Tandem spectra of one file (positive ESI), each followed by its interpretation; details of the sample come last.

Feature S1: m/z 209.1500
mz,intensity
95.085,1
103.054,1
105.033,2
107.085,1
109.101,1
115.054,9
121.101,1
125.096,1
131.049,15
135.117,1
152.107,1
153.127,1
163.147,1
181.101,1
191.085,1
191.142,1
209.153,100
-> Ion formula probably C13H21O2+. Elutes at 643 s.

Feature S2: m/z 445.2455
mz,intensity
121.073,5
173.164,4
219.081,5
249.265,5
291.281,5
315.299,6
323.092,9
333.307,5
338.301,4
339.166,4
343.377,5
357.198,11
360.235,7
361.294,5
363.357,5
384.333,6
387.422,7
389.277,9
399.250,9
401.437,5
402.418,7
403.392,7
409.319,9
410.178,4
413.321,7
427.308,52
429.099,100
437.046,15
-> Reads as siloxane background ion. This scan alone may not settle the call. Estimated probability 0.89. Elutes at 650 s.

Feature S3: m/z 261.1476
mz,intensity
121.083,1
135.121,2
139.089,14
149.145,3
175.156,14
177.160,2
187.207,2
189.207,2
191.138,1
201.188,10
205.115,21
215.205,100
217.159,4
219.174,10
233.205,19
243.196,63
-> Ion formula C16H21O3+; adduct and structure open. This scan alone may not settle the call. Some main peaks are unassigned, so the spectrum may be mixed. Elutes at 643 s.

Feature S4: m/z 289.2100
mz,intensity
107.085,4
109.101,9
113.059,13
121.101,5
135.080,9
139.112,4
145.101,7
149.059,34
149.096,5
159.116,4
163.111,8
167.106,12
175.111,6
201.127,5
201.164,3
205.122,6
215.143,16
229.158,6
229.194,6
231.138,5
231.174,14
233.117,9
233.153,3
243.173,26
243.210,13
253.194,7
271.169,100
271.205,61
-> Small ions: 109.101 C8H13+. No formula scored well. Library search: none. Elutes at 681 s.

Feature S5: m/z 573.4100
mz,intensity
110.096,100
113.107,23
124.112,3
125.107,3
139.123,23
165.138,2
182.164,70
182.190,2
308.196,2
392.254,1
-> Small ions: 139.123 C8H15N2+, 113.107 C6H13N2+, 110.096 C7H12N+. No formula scored well. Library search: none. Elutes at 681 s.

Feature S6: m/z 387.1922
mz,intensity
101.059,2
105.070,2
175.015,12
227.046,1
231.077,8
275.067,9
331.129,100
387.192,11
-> Losses from the precursor: C4H8 to 331.129. Ranked ion formulas (unconfirmed): C19H32O6P+ 0.24. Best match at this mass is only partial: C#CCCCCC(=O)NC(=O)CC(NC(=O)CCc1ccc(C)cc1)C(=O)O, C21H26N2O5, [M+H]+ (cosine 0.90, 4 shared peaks). Elutes at 646 s.

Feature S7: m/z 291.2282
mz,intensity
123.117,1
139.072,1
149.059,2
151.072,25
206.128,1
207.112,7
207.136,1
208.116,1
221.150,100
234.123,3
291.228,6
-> No formula scored well. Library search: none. Elutes at 652 s.

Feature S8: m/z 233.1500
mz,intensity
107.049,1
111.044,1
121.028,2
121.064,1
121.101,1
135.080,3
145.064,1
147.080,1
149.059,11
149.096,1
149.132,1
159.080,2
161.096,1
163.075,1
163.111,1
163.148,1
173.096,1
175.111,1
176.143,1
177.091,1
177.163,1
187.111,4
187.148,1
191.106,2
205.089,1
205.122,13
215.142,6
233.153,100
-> Ion C15H21O2+, likely [M+H]+ of C15H20O2; structure open. Estimated probability 0.79. Elutes at 677 s.
Peaks: 233.153 precursor | 215.142 C15H19O+ (loss of H2O) | 205.122 C13H17O2+ (loss of C2H4) | 191.106 C12H15O2+ (loss of C3H6) | 187.148 C14H19+ (loss of CH2O2) | 187.111 C13H15O+ (loss of C2H6O) | 177.163 C13H21+ (loss of C2O2) | 177.091 C11H13O2+ (loss of C4H8) | 175.111 C12H15O+ (loss of C3H6O) | 163.111 C11H15O+ (loss of C4H6O) | 163.075 C10H11O2+ (loss of C5H10) | 161.096 C11H13O+ (loss of C4H8O) | 159.080 C11H11O+ (loss of C4H10O) | 149.132 C11H17+ (loss of C4H4O2) | 149.096 C10H13O+ (loss of C5H8O) | 149.059 C9H9O2+ (loss of C6H12) | 147.080 C10H11O+ (loss of C5H10O) | 145.064 C10H9O+ (loss of C5H12O) | 135.080 C9H11O+ (loss of C6H10O) | 121.101 C9H13+ | 121.064 C8H9O+ | 121.028 C7H5O2+ | 111.044 C6H7O2+ | 107.049 C7H7O+

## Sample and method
Species: Homo sapiens
Mass spectrometer: LTQ Orbitrap Velos
This injection: material: primary human airway epithelial cells; time: 48 h; method: lipidomics LC-MS/MS positive mode, HSS T3 column, LTQ Orbitrap Velos; treatment: mock infection
Data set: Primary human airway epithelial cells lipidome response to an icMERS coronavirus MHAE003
